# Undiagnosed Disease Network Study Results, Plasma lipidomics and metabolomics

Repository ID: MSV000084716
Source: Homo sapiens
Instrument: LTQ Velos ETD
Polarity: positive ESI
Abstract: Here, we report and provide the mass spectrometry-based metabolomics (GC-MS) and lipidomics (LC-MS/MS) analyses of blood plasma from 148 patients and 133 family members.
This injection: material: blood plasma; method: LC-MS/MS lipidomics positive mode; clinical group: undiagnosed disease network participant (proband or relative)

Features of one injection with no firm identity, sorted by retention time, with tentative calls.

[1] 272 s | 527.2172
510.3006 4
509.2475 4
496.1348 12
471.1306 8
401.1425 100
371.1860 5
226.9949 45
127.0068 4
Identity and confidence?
Best ion formula, uncertain: C22H41O10P2+. A better scan would help confirm this.

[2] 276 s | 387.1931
387.1939 12 precursor
331.1309 100 C18H15N6O+ (loss of C4H8)
275.0684 8
231.0785 8
175.0157 11
Which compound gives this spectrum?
Best ion formula, uncertain: C22H23N6O+. May be an in-source fragment. (p = 0.72)

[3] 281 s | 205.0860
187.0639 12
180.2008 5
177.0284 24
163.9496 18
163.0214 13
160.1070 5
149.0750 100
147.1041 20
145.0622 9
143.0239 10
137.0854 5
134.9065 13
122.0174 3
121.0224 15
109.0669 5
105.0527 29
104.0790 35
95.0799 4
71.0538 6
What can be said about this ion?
Best ion formula, uncertain: C12H13O3+. A better scan would help confirm this. Some main peaks are unassigned, so the spectrum may be mixed.

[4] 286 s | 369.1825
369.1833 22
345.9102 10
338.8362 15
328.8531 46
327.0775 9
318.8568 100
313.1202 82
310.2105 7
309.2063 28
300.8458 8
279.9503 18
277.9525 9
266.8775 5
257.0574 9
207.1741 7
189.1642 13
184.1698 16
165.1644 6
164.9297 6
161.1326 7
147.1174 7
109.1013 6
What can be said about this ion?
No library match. No formula scored well. Precursor loses C4H8 to 313.1202. Fragments with one fitting formula: 165.1644 C12H21+, 161.1326 C12H17+, 147.1174 C11H15+, 109.1013 C8H13+.

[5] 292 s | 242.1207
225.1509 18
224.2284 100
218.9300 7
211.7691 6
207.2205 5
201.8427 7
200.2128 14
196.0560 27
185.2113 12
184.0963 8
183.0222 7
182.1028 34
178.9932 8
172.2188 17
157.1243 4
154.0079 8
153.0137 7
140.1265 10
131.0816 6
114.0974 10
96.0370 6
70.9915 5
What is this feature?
Best ion formula, uncertain: C12H20NO2S+. A better scan would help confirm this. Some main peaks are unassigned, so the spectrum may be mixed.

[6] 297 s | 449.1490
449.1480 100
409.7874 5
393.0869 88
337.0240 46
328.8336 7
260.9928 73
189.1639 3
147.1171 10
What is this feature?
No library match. Formula candidates: C20H25N4O6S+, score 0.21; C19H31O8P2+, score 0.15. Precursor loses C4H8 to 393.0869. Fragments with one fitting formula: 147.1171 C11H15+.

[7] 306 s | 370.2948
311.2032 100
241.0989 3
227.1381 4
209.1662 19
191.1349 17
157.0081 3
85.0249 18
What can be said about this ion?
Best ion formula, uncertain: C21H40NO4+. A better scan would help confirm this. Some main peaks are unassigned, so the spectrum may be mixed.

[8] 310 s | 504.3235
487.2974 21 C29H44O4P+ (loss of NH3)
431.2345 74 C25H36O4P+ (loss of C4H11N)
375.1722 100 C21H28O4P+ (loss of C8H19N)
319.1094 6 C17H20O4P+ (loss of C12H27N)
Best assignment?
Best ion formula, uncertain: C29H47NO4P+. (p = 0.59).
Possible structures for C29H43O4P [M+NH4]+ (probability): CC(C)(C)c1cc2c(c(C(C)(C)C)c1)OP(=O)(O)Oc1c(cc(C(C)(C)C)cc1C(C)(C)C)C2: 0.47; something else: 0.53

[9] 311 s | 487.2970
431.2344 16 C25H36O4P+ (loss of C4H8)
375.1723 100 C21H28O4P+ (loss of C8H16)
319.1096 16 C17H20O4P+ (loss of C12H24)
Identity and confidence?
[M+H]+ of C29H43O4P; best candidate, uncertain: CC(C)(C)c1cc2c(c(C(C)(C)C)c1)OP(=O)(O)Oc1c(cc(C(C)(C)C)cc1C(C)(C)C)C2. Class: Organic phosphoric acids and derivatives. (p = 0.52).
Possible structures for C29H43O4P [M+H]+ (probability): CC(C)(C)c1cc2c(c(C(C)(C)C)c1)OP(=O)(O)Oc1c(cc(C(C)(C)C)cc1C(C)(C)C)C2: 0.52; something else: 0.48

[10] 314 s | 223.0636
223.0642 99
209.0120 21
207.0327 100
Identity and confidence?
Likely siloxane background ion. (p = 0.95)

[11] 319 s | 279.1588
239.9222 10
239.9025 5
229.9236 25
149.0234 100 C8H5O3+ (loss of C8H18O)
What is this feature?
Ion C16H23O4+, likely [M+H]+ of C16H22O4; structure open. Class: Benzene and substituted derivatives. A better scan would help confirm this. (p = 0.72).
Possible structures for C16H22O4 [M+H]+ (probability): Dibutyl phthalate, CCCCOC(=O)c1ccccc1C(=O)OCCCC: 0.25; Diisobutyl phthalate, CC(C)COC(=O)c1ccccc1C(=O)OCC(C)C: 0.05; Octyl hydrogen phthalate, CCCCCCCCOC(=O)c1ccccc1C(=O)O: 0.04; something else: 0.66

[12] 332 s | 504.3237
487.2976 21 C29H44O4P+ (loss of NH3)
431.2347 68 C25H36O4P+ (loss of C4H11N)
375.1724 100 C21H28O4P+ (loss of C8H19N)
319.1093 7 C17H20O4P+ (loss of C12H27N)
Which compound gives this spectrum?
Best ion formula, uncertain: C29H47NO4P+. (p = 0.59).
Possible structures for C29H43O4P [M+NH4]+ (probability): CC(C)(C)c1cc2c(c(C(C)(C)C)c1)OP(=O)(O)Oc1c(cc(C(C)(C)C)cc1C(C)(C)C)C2: 0.47; something else: 0.53

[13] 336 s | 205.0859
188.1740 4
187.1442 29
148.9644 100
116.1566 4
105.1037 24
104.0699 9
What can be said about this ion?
Best ion formula, uncertain: C12H13O3+. A better scan would help confirm this. Some main peaks are unassigned, so the spectrum may be mixed.

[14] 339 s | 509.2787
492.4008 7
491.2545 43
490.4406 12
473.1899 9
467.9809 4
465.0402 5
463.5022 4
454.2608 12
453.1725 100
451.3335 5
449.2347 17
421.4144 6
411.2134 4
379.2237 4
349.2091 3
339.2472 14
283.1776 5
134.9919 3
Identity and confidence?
Best ion formula, uncertain: C29H43NaO4P+. Another ion of the same compound would help confirm this. Some main peaks are unassigned, so the spectrum may be mixed.

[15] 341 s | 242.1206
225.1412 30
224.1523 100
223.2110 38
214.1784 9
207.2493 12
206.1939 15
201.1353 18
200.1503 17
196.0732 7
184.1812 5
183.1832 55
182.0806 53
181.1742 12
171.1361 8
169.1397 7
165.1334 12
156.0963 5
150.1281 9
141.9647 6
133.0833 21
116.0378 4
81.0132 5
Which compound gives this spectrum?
Best ion formula, uncertain: C12H20NO2S+. A better scan would help confirm this. Some main peaks are unassigned, so the spectrum may be mixed.
